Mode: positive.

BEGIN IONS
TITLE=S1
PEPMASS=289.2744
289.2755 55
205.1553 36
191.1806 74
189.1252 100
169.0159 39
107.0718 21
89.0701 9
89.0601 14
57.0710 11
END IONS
Tentative composition C17H37O3+. This ion alone may not settle the call. Eluted at 2.4 min.

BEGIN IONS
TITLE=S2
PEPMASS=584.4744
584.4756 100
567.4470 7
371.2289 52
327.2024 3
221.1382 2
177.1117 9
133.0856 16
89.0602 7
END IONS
C30H66NO9+; most likely C30H62O9 as [M+NH4]+. No structure assigned. Estimated probability 0.81. Eluted at 2.4 min.
Peaks:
584.4756 C30H66NO9+ precursor
567.4470 C30H63O9+
371.2289 C16H35O9+
327.2024 C14H31O8+
221.1382 C10H21O5+
177.1117 C8H17O4+
133.0856 C6H13O3+
89.0602 C4H9O2+
Ranked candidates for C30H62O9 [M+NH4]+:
0.43 CCCCCCCCCCCCCCOCCOCCOCCOCCOCCOCCOCCOCCO
0.05 CCCCCCCCCCCCC(C)OCCOCCOCCOCCOCCOCCOCCOCCO (in silico)
0.52 not listed

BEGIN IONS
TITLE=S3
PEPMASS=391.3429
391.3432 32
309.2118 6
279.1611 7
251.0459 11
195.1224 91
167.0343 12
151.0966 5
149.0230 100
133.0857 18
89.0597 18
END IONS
C22H47O5+; most likely C22H46O5 as [M+H]+. No structure assigned. Estimated probability 0.92. Eluted at 2.6 min.
Peaks:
391.3432 C22H47O5+ precursor
195.1224 C8H19O5+
151.0966 C6H15O4+
Ranked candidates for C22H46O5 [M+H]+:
0.38 2-[2-[2-(2-tetradecoxyethoxy)ethoxy]ethoxy]ethanol, CCCCCCCCCCCCCCOCCOCCOCCOCCO
0.03 CCCCCCCCCCCCC(C)OCCOCCOCCOCCO (in silico)
0.59 not listed

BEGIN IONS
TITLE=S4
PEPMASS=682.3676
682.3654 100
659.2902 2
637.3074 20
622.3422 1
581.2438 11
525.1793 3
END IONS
Ranked ion formulas (unconfirmed): C31H56NO15+ (88% of fragment height). Precursor loses C2H7N to 637.3074. Eluted at 2.6 min.

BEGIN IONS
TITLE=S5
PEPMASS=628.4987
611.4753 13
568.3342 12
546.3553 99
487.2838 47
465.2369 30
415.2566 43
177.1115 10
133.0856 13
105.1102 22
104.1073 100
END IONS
Tentative composition C32H70NO10+. Eluted at 2.4 min.

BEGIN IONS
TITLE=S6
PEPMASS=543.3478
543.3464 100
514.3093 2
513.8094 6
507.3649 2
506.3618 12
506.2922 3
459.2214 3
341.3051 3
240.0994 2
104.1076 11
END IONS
Tentative composition C27H53NaO7P+. This ion alone may not settle the call. Eluted at 2.5 min.

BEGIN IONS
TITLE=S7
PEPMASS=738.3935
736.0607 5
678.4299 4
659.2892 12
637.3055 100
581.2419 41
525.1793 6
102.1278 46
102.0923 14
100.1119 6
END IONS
Fragments with one fitting formula: 102.1278 C6H16N+, 102.0923 C5H12NO+, 100.1119 C6H14N+. Eluted at 2.7 min.

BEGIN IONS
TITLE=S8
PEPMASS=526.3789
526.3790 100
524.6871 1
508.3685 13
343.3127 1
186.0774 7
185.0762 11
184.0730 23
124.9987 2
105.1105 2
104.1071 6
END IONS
Tentative composition C26H55NO7P+. What was isolated is the M+2 isotope of that ion. Eluted at 2.5 min.

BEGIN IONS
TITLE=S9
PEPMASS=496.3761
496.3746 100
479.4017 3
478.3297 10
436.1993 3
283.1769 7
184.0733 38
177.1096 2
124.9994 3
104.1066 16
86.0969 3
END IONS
Tentative composition C25H55NO6P+. Estimated probability 0.59. Eluted at 2.3 min.
Peaks:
496.3746 C25H55NO6P+ precursor
184.0733 C5H15NO4P+
124.9994 C2H6O4P+
104.1066 C5H14NO+
86.0969 C5H12N+

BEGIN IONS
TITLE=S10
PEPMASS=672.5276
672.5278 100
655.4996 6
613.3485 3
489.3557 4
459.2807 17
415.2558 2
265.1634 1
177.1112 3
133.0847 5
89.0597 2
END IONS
C34H74NO11+; most likely C34H70O11 as [M+NH4]+. No structure assigned. Estimated probability 0.84. Eluted at 2.4 min.
Peaks:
672.5278 C34H74NO11+ precursor
655.4996 C34H71O11+
459.2807 C20H43O11+
415.2558 C18H39O10+
265.1634 C12H25O6+
177.1112 C8H17O4+
133.0847 C6H13O3+
89.0597 C4H9O2+
Ranked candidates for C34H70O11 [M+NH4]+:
0.35 CCCCCCCCCCCCCCOCCOCCOCCOCCOCCOCCOCCOCCOCCOCCO
0.05 CCCCCCCCCCCCC(C)OCCOCCOCCOCCOCCOCCOCCOCCOCCOCCO (in silico)
0.60 not listed

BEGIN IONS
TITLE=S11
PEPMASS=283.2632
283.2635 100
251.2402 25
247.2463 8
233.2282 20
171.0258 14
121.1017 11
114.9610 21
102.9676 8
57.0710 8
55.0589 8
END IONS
Ion formula C18H35O2+; adduct and structure open. Eluted at 2.3 min.

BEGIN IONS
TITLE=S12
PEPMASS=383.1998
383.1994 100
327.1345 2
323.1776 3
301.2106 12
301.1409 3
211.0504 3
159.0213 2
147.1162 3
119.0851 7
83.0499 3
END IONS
Precursor loses C4H8 to 327.1345, C2H4O2 to 323.1776. Fragments with one fitting formula: 119.0851 C9H11+, 83.0499 C5H7O+. Eluted at 2.3 min.

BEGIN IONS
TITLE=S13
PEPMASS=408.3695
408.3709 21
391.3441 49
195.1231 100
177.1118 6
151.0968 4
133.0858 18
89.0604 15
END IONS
[M+NH4]+ of C22H46O5; a weak lead is 2-[2-[2-(2-tetradecoxyethoxy)ethoxy]ethoxy]ethanol, CCCCCCCCCCCCCCOCCOCCOCCOCCO or something close to it. Estimated probability 0.51. Eluted at 2.7 min.
Peaks:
408.3709 C22H50NO5+ precursor
391.3441 C22H47O5+
195.1231 C8H19O5+
151.0968 C6H15O4+
Ranked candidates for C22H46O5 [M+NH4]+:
0.51 2-[2-[2-(2-tetradecoxyethoxy)ethoxy]ethoxy]ethanol, CCCCCCCCCCCCCCOCCOCCOCCOCCO
0.49 not listed

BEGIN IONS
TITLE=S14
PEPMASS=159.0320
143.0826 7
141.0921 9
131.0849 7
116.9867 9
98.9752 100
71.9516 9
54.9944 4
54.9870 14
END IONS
Reads as inorganic or metal-containing ion. Estimated probability 0.80. Eluted at 2.4 min.

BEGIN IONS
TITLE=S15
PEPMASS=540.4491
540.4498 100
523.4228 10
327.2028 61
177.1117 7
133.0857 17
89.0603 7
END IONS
C28H62NO8+; most likely C28H58O8 as [M+NH4]+. No structure assigned. Estimated probability 0.87. Eluted at 2.4 min.
Peaks:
540.4498 C28H62NO8+ precursor
523.4228 C28H59O8+
327.2028 C14H31O8+
Ranked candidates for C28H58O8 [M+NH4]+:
0.26 CCCCCCCCCCCCCCOCCOCCOCCOCCOCCOCCOCCO
0.06 CCCCCCCCCCCCC(C)OCCOCCOCCOCCOCCOCCOCCO (in silico)
0.68 not listed

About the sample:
Species: Ovis aries
Run details: dose: low; material: plasma; treatment: gestational BPA
Project: Metabolomics Workbench ST000686 - GNPS - Lipodomics and Gestational bisphenol A (BPA) exposure
